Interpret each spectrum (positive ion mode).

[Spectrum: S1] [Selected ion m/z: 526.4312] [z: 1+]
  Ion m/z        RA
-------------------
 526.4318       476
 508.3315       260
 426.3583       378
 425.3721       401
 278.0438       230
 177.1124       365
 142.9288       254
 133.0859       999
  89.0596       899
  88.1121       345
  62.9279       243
Ion formula C27H60NO8+; adduct and structure open. This scan alone may not settle the call. The spectrum may be mixed. Eluted at 282 s. Collision energy 30.

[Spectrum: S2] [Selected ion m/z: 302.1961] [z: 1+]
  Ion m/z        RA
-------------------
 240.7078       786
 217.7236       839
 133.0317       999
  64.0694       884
Ion formula probably C15H28NO5+. This scan alone may not settle the call. Some main peaks are unassigned, so the spectrum may be mixed. Eluted at 283 s. Collision energy 30.

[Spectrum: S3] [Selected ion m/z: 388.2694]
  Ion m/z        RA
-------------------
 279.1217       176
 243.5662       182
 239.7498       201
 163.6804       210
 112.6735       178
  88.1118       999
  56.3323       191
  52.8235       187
Ion formula probably C20H38NO6+. This ion alone may not settle the call. Some main peaks are unassigned, so the spectrum may be mixed. The spectrum may be mixed. Eluted at 283 s. Collision energy 30.

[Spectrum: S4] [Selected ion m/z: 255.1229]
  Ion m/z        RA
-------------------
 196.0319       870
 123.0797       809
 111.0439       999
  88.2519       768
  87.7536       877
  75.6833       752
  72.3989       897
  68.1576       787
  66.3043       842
Ion formula probably C13H19O5+. This ion alone may not settle the call. Some main peaks are unassigned, so the spectrum may be mixed. The spectrum may be mixed. Eluted at 283 s. Collision energy 30.

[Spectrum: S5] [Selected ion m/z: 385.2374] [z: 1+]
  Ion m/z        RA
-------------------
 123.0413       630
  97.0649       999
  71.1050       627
Ion formula probably C24H33O4+. This scan alone may not settle the call. The spectrum may be mixed. Eluted at 283 s. Collision energy 30.

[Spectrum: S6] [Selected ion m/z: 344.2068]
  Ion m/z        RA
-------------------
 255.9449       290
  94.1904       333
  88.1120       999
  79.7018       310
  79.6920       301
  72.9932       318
Ion formula probably C17H30NO6+. This scan alone may not settle the call. The spectrum may be mixed. Eluted at 283 s. Collision energy 30.

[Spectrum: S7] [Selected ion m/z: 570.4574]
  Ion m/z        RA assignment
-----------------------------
 261.0531       213
 226.1826       279
 133.0859       823 C6H13O3+
  89.0592       999 C4H9O2+
  88.1123       248
Ion formula C29H64NO9+; adduct and structure open. Likely class: Organooxygen compounds. This scan alone may not settle the call. Eluted at 283 s. Collision energy 30.

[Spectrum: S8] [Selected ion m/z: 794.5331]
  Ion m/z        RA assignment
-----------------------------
 525.1063        16
 185.0760        26
 184.0731       999 C5H15NO4P+
  86.0963        34
Likely the lipid PC 36:6;O (C44H76NO9P, [M+H]+). Eluted at 283 s. Collision energy 30.

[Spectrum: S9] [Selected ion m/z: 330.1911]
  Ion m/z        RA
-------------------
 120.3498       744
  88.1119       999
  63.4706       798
Ion formula probably C16H28NO6+. This scan alone may not settle the call. Some main peaks are unassigned, so the spectrum may be mixed. The spectrum may be mixed. Eluted at 283 s. Collision energy 30.

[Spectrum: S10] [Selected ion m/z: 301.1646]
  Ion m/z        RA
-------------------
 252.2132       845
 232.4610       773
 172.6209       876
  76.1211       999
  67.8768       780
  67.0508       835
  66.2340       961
Ion formula probably C15H25O6+. This ion alone may not settle the call. Some main peaks are unassigned, so the spectrum may be mixed. Eluted at 283 s. Collision energy 30.

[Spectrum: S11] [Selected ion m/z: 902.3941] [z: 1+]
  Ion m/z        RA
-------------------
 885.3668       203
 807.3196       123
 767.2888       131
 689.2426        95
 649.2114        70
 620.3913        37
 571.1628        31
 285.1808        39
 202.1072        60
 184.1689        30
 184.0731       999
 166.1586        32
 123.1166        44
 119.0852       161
Mass differences fit NH3 to 885.3668. Small ions: 119.0852 C9H11+. Eluted at 284 s. Collision energy 30.

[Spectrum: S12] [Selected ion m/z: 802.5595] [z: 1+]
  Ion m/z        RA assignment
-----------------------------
 743.4271        11
 619.4346        39
 185.0777        31
 184.0732       999 C5H15NO4P+
 124.9999        17
 104.1069        13
  86.0964        35
Ion formula probably C43H81NO10P+. Eluted at 284 s. Collision energy 30.

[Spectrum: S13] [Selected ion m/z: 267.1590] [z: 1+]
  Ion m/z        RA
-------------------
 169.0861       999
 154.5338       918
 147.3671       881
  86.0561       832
Ion formula C15H23O4+; adduct and structure open. This scan alone may not settle the call. The spectrum may be mixed. Eluted at 285 s. Collision energy 30.

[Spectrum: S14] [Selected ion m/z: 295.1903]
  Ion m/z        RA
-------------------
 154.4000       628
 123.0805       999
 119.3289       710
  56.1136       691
Ion formula C17H27O4+; adduct and structure open. This scan alone may not settle the call. The spectrum may be mixed. Eluted at 285 s. Collision energy 30.

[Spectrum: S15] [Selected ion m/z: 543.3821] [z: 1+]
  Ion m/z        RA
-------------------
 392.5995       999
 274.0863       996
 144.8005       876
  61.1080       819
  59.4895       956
Ion formula C29H55N2O5S+; adduct and structure open. This scan alone may not settle the call. Some main peaks are unassigned, so the spectrum may be mixed. The spectrum may be mixed. Eluted at 285 s. Collision energy 30.

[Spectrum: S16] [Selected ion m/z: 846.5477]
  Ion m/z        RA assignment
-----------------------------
 846.5366        42
 663.4739        19
 485.2874        24
 341.2434        23
 285.1822        29
 284.1857        30
 216.1225        54 C10H18NO4+
 202.1073        64 C9H16NO4+
 186.0783        24
 185.0768        40
 184.0731       999 C5H15NO4P+
 166.1594        35
 125.0000        27
 123.1166        58  C9H15+
Ion formula probably C44H81NO12P+. The spectrum may be mixed. Eluted at 285 s. Collision energy 30.

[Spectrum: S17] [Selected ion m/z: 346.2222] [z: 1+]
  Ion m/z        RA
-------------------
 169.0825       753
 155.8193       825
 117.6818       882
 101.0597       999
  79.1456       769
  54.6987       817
Ion formula probably C17H32NO6+. This scan alone may not settle the call. Some main peaks are unassigned, so the spectrum may be mixed. Eluted at 286 s. Collision energy 30.

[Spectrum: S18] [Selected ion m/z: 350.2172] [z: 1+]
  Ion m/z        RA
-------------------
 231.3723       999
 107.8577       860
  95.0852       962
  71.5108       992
Ion formula probably C16H32NO7+. This scan alone may not settle the call. Some main peaks are unassigned, so the spectrum may be mixed. Eluted at 286 s. Collision energy 30.

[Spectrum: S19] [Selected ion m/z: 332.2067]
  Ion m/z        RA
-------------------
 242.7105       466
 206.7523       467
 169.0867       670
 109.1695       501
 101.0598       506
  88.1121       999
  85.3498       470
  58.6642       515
Ion formula probably C16H30NO6+. This ion alone may not settle the call. Some main peaks are unassigned, so the spectrum may be mixed. Eluted at 286 s. Collision energy 30.

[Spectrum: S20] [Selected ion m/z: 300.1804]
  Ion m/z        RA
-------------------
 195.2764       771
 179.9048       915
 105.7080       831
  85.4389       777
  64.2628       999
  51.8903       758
Ion formula probably C15H26NO5+. This scan alone may not settle the call. Some main peaks are unassigned, so the spectrum may be mixed. Eluted at 286 s. Collision energy 30.

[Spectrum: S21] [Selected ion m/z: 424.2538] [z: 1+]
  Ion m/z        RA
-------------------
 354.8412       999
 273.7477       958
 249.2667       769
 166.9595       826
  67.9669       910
Ion formula probably C19H38NO9+. This ion alone may not settle the call. Some main peaks are unassigned, so the spectrum may be mixed. Eluted at 287 s. Collision energy 30.

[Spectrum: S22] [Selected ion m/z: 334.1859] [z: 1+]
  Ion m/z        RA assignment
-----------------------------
 192.2232       309
 149.0602       299 C9H9O2+ (C6H19NO5 lost)
 131.0708       326 C6H11O3+
 124.0972       263
 123.0810       319 C8H11O+
 115.0756       391 C6H11O2+
 113.0598       566 C6H9O2+
 101.8684       342
 101.0599       572 C5H9O2+
  99.0440       525 C5H7O2+
  97.0647       999  C6H9O+
  93.9678       287
  55.0542       372   C4H7+
C15H28NO7+; most likely C15H24O7 as [M+NH4]+. No structure assigned. Eluted at 287 s. Collision energy 30.

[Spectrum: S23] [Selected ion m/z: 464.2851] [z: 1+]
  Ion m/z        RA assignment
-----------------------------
  97.0647       226  C6H9O+
  96.4513       209
  94.3796       230
  88.1119       421 C5H14N+
  77.5828       210
  74.0964       999 C4H12N+
  67.5138       258
  58.3861       261
Ion formula probably C22H42NO9+. This ion alone may not settle the call. The spectrum may be mixed. Eluted at 287 s. Collision energy 30.

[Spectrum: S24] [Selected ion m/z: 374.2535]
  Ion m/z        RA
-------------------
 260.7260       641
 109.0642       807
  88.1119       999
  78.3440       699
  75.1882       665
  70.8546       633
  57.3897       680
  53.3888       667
Ion formula probably C19H36NO6+. Some main peaks are unassigned, so the spectrum may be mixed. The spectrum may be mixed. Eluted at 287 s. Collision energy 30.

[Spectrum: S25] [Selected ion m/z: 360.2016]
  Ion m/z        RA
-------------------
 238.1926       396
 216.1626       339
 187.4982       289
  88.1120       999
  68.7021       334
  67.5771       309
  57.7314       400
Ion formula probably C17H30NO7+. This ion alone may not settle the call. Some main peaks are unassigned, so the spectrum may be mixed. The spectrum may be mixed. Eluted at 287 s. Collision energy 30.

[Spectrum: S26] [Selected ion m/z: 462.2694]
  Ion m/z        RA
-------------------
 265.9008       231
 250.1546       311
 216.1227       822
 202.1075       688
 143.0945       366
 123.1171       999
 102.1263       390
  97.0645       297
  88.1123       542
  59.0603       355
Small ions: 97.0645 C6H9O+, 88.1123 C5H14N+, 59.0603 C2H7N2+. The spectrum may be mixed. Eluted at 288 s. Collision energy 30.

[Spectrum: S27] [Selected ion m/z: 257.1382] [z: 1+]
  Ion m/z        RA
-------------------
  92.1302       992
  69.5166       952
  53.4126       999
Ion formula probably C13H21O5+. This ion alone may not settle the call. Eluted at 288 s. Collision energy 30.

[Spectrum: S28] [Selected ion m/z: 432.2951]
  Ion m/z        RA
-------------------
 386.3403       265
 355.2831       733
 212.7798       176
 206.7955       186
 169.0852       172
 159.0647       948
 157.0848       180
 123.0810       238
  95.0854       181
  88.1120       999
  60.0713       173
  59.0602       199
Formula candidates: C22H42NO7+ (54% of fragment height). If C22H42NO7+: fragments: 355.2831 C21H39O4+, 169.0852 C9H13O3+, 159.0647 C7H11O4+, 157.0848 C8H13O3+, 123.0810 C8H11O+, 95.0854 C7H11+. The spectrum may be mixed. Eluted at 288 s. Collision energy 30.

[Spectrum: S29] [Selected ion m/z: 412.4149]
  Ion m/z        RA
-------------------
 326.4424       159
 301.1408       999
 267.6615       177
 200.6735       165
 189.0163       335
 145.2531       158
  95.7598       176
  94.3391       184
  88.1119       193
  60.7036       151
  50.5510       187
Ion formula C26H54NO2+; adduct and structure open. This ion alone may not settle the call. Some main peaks are unassigned, so the spectrum may be mixed. The spectrum may be mixed. Eluted at 288 s. Collision energy 30.

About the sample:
Source: Caenorhabditis elegans
MS platform: Thermo Orbitrap ID-X Tribrid
Genotype: wild type
Medium: NGM plates with OP50, 51 mM NaCl
Material: whole worms (day 1 adults)
Time: day 1 adult
Method: positive mode lipidomics, C18
This injection: sample source: C.Elegans tissue
Study: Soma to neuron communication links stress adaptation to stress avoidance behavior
